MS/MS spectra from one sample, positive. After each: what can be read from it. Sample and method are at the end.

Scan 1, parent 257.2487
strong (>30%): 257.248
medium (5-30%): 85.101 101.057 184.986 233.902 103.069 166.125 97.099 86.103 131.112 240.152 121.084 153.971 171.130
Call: Ion formula C16H33O2+; adduct and structure open. This scan alone may not settle the call. Eluted at 10.7 min.

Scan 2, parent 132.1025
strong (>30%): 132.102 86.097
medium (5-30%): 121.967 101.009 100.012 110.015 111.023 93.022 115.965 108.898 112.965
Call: Ion C6H14NO2+, likely [M+H]+ of C6H13NO2; structure open. Eluted at 10.6 min.

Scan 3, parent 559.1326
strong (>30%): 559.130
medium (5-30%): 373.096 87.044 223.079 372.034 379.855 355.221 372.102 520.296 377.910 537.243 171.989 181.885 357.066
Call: Fragments with one fitting formula: 87.044 C4H7O2+. Eluted at 10.8 min.

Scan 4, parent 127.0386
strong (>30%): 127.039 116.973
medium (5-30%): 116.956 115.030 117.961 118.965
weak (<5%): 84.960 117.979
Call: Reads as inorganic or metal-containing ion. (p = 0.80). Eluted at 10.6 min.

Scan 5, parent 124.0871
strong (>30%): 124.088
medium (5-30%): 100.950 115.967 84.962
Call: Best ion formula, uncertain: C6H10N3+. Eluted at 10.6 min.

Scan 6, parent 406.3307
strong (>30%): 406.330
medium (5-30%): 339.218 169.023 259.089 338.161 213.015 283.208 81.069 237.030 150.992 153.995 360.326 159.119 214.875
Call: Ion formula C23H45NNaO3+; adduct and structure open. This ion alone may not settle the call. Eluted at 10.9 min.

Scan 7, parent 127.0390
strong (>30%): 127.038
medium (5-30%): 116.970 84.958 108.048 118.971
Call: Best ion formula, uncertain: C6H7O3+. This scan alone may not settle the call. Eluted at 10.6 min.

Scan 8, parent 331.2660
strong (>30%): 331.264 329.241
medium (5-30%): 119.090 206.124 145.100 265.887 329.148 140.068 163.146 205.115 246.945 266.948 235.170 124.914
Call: Ion formula C22H35O2+; adduct and structure open. This scan alone may not settle the call. Much of the strong signal is not assigned to this ion. Eluted at 10.6 min.

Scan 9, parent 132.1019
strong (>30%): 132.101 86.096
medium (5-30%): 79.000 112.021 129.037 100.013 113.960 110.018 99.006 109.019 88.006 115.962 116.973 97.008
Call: Ion C6H14NO2+, likely [M+H]+ of C6H13NO2; structure open. Eluted at 10.6 min.

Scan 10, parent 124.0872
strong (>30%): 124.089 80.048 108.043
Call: Best ion formula, uncertain: C6H10N3+. This scan alone may not settle the call. Eluted at 10.8 min.

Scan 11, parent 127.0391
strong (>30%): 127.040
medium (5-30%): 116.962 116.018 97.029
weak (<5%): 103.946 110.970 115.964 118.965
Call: Best ion formula, uncertain: C6H7O3+. Eluted at 10.6 min.

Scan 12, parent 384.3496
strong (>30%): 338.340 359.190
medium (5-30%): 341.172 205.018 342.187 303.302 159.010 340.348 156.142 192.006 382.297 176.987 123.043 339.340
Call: Ion formula C23H46NO3+; adduct and structure open. This scan alone may not settle the call. Eluted at 10.8 min.

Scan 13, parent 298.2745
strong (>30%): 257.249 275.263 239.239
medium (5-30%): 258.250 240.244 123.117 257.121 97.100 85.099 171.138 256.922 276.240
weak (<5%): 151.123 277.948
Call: Ion formula C18H36NO2+; adduct and structure open. This scan alone may not settle the call. (p = 0.97). Eluted at 10.7 min.
Peaks: 97.100 = C7H13+; 123.117 = C9H15+; 171.138 = C10H19O2+; 239.239 = C16H31O+ (C2H5NO lost); 257.249 = C16H33O2+ (C2H3N lost)

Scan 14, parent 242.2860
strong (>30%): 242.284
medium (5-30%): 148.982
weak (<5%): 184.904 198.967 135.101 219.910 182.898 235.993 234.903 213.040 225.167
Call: Best ion formula, uncertain: C16H36N+. This scan alone may not settle the call. Eluted at 10.6 min.

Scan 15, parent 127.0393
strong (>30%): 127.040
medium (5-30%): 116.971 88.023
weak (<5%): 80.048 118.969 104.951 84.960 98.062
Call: Reads as inorganic or metal-containing ion. (p = 0.80). Eluted at 10.5 min.

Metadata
Organism or sample type: Mus musculus
MS platform: Bruker impact HD (Q-TOF)
Study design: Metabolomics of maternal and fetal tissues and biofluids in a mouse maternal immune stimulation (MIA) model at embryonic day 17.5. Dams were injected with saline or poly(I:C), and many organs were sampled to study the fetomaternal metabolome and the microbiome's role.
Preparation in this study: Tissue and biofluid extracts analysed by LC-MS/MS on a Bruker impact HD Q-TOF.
Sample: treatment: poly(I:C) (maternal immune stimulation); material: maternal liver; time: embryonic day 17.5
Title: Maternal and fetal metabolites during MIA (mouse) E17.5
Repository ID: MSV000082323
